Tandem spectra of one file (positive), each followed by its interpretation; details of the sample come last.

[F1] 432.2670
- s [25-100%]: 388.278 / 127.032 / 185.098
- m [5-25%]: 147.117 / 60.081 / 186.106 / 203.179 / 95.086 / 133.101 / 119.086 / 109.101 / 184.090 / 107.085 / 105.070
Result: Mass differences fit CO2 to 388.278. Small ions: 119.086 C9H11+, 95.086 C7H11+, 60.081 C3H10N+. Ranked ion formulas (unconfirmed): C24H38N3O2S+ 0.08. RT 4.3 min.

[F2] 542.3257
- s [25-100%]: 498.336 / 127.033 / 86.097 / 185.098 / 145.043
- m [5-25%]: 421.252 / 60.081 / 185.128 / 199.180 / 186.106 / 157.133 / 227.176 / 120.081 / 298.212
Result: Mass differences fit CO2 to 498.336. Small ions: 157.133 C8H17N2O+, 120.081 C8H10N+, 86.097 C5H12N+. Ranked ion formulas (unconfirmed): C27H48N3O6S+ 0.13. RT 3.8 min.

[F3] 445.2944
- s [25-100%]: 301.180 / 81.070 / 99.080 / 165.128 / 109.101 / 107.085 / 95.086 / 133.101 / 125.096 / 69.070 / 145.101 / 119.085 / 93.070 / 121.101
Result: Ranked ion formulas (unconfirmed): C27H41O5+ 0.89. If C27H41O5+: fragments: 301.180 C19H25O3+, 81.070 C6H9+. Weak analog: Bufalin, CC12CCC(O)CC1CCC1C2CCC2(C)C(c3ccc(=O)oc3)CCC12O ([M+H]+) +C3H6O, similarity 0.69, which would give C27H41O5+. RT 4.2 min.

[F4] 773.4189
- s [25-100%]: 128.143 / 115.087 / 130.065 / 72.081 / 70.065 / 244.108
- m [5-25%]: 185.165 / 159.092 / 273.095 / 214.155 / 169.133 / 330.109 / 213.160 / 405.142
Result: Small ions: 130.065 C9H8N+, 128.143 C8H18N+, 115.087 C5H11N2O+. RT 4.3 min.

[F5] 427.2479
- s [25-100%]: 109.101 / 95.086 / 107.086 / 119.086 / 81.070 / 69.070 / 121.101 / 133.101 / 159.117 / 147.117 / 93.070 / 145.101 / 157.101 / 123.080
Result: Ranked ion formulas (unconfirmed): C26H35O5+ 0.90. If C26H35O5+: fragment formulas: 109.101 C8H13+, 95.086 C7H11+. RT 4.3 min.

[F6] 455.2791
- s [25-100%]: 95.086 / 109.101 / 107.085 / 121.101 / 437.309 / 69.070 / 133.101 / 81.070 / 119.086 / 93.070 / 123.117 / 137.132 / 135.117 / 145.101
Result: Main product ions: 109.101 C8H13+, 107.085 C8H11+, 95.086 C7H11+, 69.070 C5H9+. Best ion formula, uncertain: C28H39O5+. (p = 0.90). RT 4.3 min.

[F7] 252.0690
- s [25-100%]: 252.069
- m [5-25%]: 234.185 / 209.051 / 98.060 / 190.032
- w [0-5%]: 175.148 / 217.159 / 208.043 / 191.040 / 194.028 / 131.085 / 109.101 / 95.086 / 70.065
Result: Small ions: 131.085 C10H11+, 109.101 C8H13+, 98.060 C5H8NO+. RT 3.8 min.

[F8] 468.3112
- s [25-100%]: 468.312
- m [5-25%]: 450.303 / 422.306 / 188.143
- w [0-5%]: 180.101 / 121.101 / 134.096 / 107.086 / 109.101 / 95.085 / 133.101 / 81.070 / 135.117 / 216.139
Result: Mass differences fit CH2O2 to 422.306. Fragment formulas: 422.306 C28H40NO2+, 188.143 C13H18N+, 180.101 C10H14NO2+, 134.096 C9H12N+. Best ion formula, uncertain: C29H42NO4+. (p = 0.55). RT 4.0 min.

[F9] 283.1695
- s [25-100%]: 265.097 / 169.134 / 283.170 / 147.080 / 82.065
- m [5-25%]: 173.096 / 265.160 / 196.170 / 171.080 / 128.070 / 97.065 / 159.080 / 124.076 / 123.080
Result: Mass differences fit H2O to 265.160. Main product ions: 265.160 C19H21O+, 173.096 C12H13O+, 171.080 C12H11O+, 147.080 C10H11O+. The ion is C19H23O2+. Some main peaks are unassigned, so the spectrum may be mixed. RT 3.5 min.

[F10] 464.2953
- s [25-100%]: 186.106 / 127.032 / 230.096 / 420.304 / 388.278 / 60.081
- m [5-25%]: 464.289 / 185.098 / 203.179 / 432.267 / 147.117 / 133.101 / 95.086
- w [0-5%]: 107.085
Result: Mass differences fit CO2 to 420.304. Small ions: 95.086 C7H11+, 60.081 C3H10N+. RT 3.9 min.

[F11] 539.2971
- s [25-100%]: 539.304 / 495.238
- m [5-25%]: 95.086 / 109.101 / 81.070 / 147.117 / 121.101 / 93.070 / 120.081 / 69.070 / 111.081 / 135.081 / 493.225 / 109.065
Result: Small ions: 109.101 C8H13+, 95.086 C7H11+, 81.070 C6H9+. RT 4.4 min.

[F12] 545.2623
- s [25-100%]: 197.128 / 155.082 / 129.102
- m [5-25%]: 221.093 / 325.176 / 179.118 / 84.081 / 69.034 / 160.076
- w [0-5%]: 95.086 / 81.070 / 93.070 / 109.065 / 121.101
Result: Small ions: 155.082 C7H11N2O2+, 129.102 C6H13N2O+, 84.081 C5H10N+. RT 4.2 min.

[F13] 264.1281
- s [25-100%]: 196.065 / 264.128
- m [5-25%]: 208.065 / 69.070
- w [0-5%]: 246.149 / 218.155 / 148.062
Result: Mass differences fit C4H8 to 208.065, C5H8 to 196.065. Assigned ions: 208.065 C8H10N5S+, 196.065 C7H10N5S+, 69.070 C5H9+. [M+H]+ of C12H17N5S; a weak lead is CSc1nc(NCC=C(C)C)c2ncn(C)c2n1 or something close to it. (p = 0.51). RT 3.7 min.
Ranked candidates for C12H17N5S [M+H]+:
CSc1nc(NCC=C(C)C)c2ncn(C)c2n1: 40%
CSc1nc(NCC=C(C)C)c2c(ncn2C)n1: 9%
CSc1nc(NCC=C(C)C)c2n[nH]c(C)c2n1: 3%
other: 48%

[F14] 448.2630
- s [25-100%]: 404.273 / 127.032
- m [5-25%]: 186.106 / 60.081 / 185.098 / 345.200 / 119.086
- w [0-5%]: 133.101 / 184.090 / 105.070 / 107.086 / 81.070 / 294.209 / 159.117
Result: Mass differences fit CO2 to 404.273. Ranked ion formulas (unconfirmed): C24H38N3O3S+ 0.58. The first would be C24H37N3O3S as [M+H]+. If C24H38N3O3S+: assigned ions: 404.273 C23H38N3OS+, 127.032 C5H7N2S+. RT 3.6 min.

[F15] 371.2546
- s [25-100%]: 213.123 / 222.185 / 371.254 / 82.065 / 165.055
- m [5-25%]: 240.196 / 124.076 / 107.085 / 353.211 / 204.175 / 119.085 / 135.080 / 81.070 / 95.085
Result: Small ions: 124.076 C7H10NO+, 107.085 C8H11+, 82.065 C5H8N+. Ranked ion formulas (unconfirmed): C19H35N2O5+ 0.28. RT 3.6 min.

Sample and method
Source given for the study: environmental samples
MS platform: Q Exactive
Study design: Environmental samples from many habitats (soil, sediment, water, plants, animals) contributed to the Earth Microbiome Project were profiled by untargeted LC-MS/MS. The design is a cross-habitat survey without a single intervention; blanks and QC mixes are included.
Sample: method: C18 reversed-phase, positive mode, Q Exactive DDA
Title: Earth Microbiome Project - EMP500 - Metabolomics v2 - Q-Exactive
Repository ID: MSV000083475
